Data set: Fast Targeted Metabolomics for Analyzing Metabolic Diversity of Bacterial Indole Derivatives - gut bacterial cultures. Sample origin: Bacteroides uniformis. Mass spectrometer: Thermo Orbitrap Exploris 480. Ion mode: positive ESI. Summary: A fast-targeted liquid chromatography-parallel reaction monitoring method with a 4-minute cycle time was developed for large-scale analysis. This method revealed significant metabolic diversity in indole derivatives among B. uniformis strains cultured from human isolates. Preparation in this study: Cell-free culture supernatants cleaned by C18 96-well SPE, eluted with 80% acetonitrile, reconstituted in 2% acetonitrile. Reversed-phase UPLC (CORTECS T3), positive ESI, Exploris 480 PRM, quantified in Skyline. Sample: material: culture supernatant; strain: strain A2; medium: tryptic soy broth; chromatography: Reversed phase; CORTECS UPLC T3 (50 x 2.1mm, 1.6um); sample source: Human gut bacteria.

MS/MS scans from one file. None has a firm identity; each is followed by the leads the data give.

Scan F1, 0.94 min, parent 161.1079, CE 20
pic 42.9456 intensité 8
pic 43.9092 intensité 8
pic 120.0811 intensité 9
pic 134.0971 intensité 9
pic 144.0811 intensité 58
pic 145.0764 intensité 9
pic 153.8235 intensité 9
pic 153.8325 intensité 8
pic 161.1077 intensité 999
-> Tentatively Tryptamine, NCCc1c[nH]c2ccccc12 (C10H12N2, [M+H]+). This scan alone may not settle the call.
Possible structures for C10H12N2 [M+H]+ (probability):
- Tryptamine, NCCc1c[nH]c2ccccc12: 53%
- not listed: 47%
Assigned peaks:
- 161.1077: precursor
- 145.0764: C9H9N2+
- 144.0811: C10H10N+
- 134.0971: C9H12N+
- 120.0811: C8H10N+

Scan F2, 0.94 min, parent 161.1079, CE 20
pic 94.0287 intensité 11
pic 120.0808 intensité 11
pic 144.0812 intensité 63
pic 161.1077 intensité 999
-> Tentative composition C10H13N2+. This scan alone may not settle the call.
Possible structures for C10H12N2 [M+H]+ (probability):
- 1-[4-(methyliminomethyl)phenyl]ethanimine, CN=Cc1ccc(C(C)=N)cc1: 4%
- 3-(6,7-dihydro-5H-pyrrolizin-3-yl)propanenitrile, N#CCCc1ccc2n1CCC2: 3%
- 1-(1-phenylethylideneamino)ethenamine, C=C(N)N=C(C)c1ccccc1: 3%
- not listed: 90%
Assigned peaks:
- 161.1077: precursor
- 144.0812: C10H10N+
- 120.0808: C8H10N+

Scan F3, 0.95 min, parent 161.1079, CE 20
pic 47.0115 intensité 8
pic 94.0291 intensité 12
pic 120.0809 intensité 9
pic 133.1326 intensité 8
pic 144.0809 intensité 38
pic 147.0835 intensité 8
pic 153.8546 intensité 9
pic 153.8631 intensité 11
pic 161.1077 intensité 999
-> Tentative composition C10H13N2+. This scan alone may not settle the call.

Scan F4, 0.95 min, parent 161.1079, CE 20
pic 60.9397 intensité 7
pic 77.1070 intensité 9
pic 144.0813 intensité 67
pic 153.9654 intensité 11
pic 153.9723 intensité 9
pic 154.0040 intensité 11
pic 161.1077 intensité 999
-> Tentative composition C10H13N2+. This scan alone may not settle the call.
Possible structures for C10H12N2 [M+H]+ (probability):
- Tryptamine, NCCc1c[nH]c2ccccc12: 49%
- not listed: 51%
Assigned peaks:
- 161.1077: precursor
- 144.0813: C10H10N+

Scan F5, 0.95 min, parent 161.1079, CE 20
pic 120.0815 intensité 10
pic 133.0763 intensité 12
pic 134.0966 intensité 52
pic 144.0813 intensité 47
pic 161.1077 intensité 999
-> Likely formula C10H12N2 ([M+H]+, ion C10H13N2+). This scan alone may not settle the call.
Possible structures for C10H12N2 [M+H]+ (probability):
- Anatabine, C1=CCC(c2cccnc2)NC1: 11%
- not listed: 89%
Assigned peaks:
- 161.1077: precursor
- 144.0813: C10H10N+
- 134.0966: C9H12N+
- 133.0763: C8H9N2+
- 120.0815: C8H10N+

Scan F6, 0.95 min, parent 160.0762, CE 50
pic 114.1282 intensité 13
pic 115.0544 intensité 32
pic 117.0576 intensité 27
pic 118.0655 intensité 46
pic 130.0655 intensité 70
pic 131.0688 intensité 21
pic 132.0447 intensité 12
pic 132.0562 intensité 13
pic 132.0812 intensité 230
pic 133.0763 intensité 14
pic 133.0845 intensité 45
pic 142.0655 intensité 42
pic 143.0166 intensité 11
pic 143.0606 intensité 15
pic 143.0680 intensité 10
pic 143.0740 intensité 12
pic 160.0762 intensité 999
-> Tentatively Indole-3-acetaldehyde, O=CCc1c[nH]c2ccccc12 (C10H9NO, [M+H]+).
Possible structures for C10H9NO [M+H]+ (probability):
- Indole-3-acetaldehyde, O=CCc1c[nH]c2ccccc12: 56%
- not listed: 44%
Assigned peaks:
- 160.0762: precursor
- 142.0655: C10H8N+
- 132.0812: C9H10N+
- 132.0447: C8H6NO+
- 130.0655: C9H8N+
- 118.0655: C8H8N+
- 117.0576: C8H7N+•
- 115.0544: C9H7+

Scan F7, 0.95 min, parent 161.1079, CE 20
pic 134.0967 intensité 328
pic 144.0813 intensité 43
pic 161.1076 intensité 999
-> Likely formula C10H12N2 ([M+H]+, ion C10H13N2+).
Assigned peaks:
- 161.1076: precursor
- 144.0813: C10H10N+
- 134.0967: C9H12N+

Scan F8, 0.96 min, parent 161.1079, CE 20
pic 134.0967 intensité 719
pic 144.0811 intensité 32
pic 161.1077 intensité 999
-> Likely formula C10H12N2 ([M+H]+, ion C10H13N2+). This scan alone may not settle the call.
Assigned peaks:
- 161.1077: precursor
- 144.0811: C10H10N+
- 134.0967: C9H12N+

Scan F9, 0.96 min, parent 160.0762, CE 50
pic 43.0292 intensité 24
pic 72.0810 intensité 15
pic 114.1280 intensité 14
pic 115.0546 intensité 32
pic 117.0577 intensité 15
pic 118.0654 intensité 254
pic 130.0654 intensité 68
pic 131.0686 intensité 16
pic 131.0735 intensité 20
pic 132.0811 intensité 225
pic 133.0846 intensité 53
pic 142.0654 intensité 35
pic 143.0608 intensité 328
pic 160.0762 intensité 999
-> Likely formula C10H9NO ([M+H]+, ion C10H10NO+).
Possible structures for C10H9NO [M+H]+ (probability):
- Indole-3-acetaldehyde, O=CCc1c[nH]c2ccccc12: 47%
- not listed: 53%
Assigned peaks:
- 160.0762: precursor
- 142.0654: C10H8N+
- 132.0811: C9H10N+
- 130.0654: C9H8N+
- 118.0654: C8H8N+
- 115.0546: C9H7+

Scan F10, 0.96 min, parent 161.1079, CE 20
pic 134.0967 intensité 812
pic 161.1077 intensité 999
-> Likely formula C10H12N2 ([M+H]+, ion C10H13N2+). This scan alone may not settle the call.
Assigned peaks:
- 161.1077: precursor
- 134.0967: C9H12N+

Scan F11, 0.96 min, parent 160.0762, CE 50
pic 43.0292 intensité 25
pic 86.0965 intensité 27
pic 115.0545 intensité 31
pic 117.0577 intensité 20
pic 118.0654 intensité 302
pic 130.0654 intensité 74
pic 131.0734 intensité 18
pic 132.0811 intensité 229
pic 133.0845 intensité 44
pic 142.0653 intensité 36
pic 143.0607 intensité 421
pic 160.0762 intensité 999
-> Likely formula C10H9NO ([M+H]+, ion C10H10NO+).
Possible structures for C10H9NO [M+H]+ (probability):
- Indole-3-acetaldehyde, O=CCc1c[nH]c2ccccc12: 47%
- not listed: 53%
Assigned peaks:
- 160.0762: precursor
- 142.0653: C10H8N+
- 132.0811: C9H10N+
- 130.0654: C9H8N+
- 118.0654: C8H8N+
- 115.0545: C9H7+

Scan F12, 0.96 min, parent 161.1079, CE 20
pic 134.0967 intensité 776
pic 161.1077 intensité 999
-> Likely formula C10H12N2 ([M+H]+, ion C10H13N2+). This scan alone may not settle the call.
Assigned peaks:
- 161.1077: precursor
- 134.0967: C9H12N+

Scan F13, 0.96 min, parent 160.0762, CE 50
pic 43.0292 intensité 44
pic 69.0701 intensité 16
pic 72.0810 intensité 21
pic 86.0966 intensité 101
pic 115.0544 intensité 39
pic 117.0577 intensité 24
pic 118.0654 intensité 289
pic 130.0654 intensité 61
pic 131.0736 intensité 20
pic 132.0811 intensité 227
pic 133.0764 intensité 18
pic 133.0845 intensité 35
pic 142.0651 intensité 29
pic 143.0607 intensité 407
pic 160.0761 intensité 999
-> Likely formula C10H9NO ([M+H]+, ion C10H10NO+).
Possible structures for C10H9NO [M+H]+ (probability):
- Indole-3-acetaldehyde, O=CCc1c[nH]c2ccccc12: 47%
- not listed: 53%
Assigned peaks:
- 160.0761: precursor
- 142.0651: C10H8N+
- 132.0811: C9H10N+
- 130.0654: C9H8N+
- 118.0654: C8H8N+
- 115.0544: C9H7+

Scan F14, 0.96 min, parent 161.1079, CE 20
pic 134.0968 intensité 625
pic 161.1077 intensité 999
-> Likely formula C10H12N2 ([M+H]+, ion C10H13N2+).
Assigned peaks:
- 161.1077: precursor
- 134.0968: C9H12N+

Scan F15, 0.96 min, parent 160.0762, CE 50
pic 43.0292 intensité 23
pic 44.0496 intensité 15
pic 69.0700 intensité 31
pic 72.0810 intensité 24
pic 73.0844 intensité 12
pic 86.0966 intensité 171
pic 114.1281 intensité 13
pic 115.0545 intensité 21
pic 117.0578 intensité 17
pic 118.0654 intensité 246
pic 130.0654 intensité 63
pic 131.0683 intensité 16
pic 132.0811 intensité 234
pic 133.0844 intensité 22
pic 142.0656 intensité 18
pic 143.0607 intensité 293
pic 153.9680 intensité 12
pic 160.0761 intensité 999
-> Likely formula C10H9NO ([M+H]+, ion C10H10NO+).
Possible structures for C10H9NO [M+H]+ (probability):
- Indole-3-acetaldehyde, O=CCc1c[nH]c2ccccc12: 47%
- not listed: 53%
Assigned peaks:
- 160.0761: precursor
- 142.0656: C10H8N+
- 132.0811: C9H10N+
- 130.0654: C9H8N+
- 118.0654: C8H8N+
- 115.0545: C9H7+
- 44.0496: C2H6N+

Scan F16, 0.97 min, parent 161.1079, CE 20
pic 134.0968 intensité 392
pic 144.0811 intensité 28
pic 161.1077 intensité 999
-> Likely formula C10H12N2 ([M+H]+, ion C10H13N2+).
Assigned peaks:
- 161.1077: precursor
- 144.0811: C10H10N+
- 134.0968: C9H12N+

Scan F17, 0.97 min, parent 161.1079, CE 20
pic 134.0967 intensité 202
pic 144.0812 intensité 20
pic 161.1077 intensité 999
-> Likely formula C10H12N2 ([M+H]+, ion C10H13N2+).
Assigned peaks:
- 161.1077: precursor
- 144.0812: C10H10N+
- 134.0967: C9H12N+

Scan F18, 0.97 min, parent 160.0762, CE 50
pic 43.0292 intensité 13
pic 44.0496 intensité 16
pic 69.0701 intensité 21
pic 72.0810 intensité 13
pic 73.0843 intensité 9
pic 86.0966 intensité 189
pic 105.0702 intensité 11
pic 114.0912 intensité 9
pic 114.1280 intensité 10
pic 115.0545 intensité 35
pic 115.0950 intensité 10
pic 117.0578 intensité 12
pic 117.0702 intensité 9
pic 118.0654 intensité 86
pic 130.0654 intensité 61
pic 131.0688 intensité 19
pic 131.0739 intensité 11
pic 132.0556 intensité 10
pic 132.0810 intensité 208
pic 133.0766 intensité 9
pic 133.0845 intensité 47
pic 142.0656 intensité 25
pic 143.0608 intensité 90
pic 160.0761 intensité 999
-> Tentatively Indole-3-acetaldehyde, O=CCc1c[nH]c2ccccc12 (C10H9NO, [M+H]+).
Possible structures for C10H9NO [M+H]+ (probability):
- Indole-3-acetaldehyde, O=CCc1c[nH]c2ccccc12: 54%
- not listed: 46%
Assigned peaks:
- 160.0761: precursor
- 142.0656: C10H8N+
- 132.0810: C9H10N+
- 130.0654: C9H8N+
- 118.0654: C8H8N+
- 117.0702: C9H9+
- 115.0545: C9H7+
- 105.0702: C8H9+
- 44.0496: C2H6N+

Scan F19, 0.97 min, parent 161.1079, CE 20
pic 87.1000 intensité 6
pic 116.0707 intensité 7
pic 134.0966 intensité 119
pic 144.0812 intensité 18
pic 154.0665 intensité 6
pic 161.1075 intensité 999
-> Likely formula C10H12N2 ([M+H]+, ion C10H13N2+).
Assigned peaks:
- 161.1075: precursor
- 144.0812: C10H10N+
- 134.0966: C9H12N+
